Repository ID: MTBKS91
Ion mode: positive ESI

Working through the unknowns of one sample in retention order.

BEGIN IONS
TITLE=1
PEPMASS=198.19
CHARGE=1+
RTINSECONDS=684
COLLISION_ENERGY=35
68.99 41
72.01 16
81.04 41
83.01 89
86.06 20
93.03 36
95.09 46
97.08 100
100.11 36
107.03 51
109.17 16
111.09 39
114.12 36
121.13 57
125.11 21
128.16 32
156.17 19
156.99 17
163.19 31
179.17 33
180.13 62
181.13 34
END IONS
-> Ion formula probably C12H24NO+. The call may need more than this one scan.

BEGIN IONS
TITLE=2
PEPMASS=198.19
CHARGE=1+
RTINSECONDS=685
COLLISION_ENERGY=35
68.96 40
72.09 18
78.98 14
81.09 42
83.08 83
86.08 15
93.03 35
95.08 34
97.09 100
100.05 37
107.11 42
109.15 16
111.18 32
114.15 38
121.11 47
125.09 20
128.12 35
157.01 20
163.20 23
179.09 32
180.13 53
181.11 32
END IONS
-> Ion formula probably C12H24NO+. The call may need more than this one scan.

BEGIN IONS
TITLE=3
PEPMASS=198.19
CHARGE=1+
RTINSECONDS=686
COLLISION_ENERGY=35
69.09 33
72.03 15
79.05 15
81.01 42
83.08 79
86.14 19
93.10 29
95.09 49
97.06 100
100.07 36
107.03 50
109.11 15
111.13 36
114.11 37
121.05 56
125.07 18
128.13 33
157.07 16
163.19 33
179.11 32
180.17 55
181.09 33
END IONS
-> Ion formula probably C12H24NO+. The call may need more than this one scan.

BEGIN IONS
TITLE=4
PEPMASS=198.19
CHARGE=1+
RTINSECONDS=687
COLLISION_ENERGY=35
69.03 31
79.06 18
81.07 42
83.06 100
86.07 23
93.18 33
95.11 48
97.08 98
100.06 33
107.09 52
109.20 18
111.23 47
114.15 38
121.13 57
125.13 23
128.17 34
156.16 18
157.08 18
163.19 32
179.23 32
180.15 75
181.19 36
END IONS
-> Ion formula probably C12H24NO+. The call may need more than this one scan.

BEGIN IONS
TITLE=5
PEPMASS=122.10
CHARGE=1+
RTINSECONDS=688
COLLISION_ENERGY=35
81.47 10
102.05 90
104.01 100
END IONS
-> Ion formula probably C8H12N+. The call may need more than this one scan.

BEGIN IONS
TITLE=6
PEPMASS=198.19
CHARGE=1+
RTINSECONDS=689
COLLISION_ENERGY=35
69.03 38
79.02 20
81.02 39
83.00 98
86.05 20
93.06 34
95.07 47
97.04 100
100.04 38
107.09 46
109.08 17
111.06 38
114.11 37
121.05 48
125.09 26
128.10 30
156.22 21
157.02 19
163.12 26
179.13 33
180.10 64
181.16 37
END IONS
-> Ion formula probably C12H24NO+. The call may need more than this one scan.

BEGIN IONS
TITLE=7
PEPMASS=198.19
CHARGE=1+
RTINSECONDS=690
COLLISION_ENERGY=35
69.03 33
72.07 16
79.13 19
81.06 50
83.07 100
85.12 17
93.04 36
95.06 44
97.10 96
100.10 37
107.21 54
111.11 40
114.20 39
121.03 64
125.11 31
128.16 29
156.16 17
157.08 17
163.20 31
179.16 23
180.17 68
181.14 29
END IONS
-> Ion formula probably C12H24NO+. The call may need more than this one scan.

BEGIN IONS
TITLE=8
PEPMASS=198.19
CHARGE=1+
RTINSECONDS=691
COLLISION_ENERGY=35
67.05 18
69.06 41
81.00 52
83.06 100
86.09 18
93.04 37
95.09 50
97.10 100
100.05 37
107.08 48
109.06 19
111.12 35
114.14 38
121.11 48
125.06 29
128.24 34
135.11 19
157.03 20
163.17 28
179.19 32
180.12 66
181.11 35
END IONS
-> Ion formula probably C12H24NO+. The call may need more than this one scan.
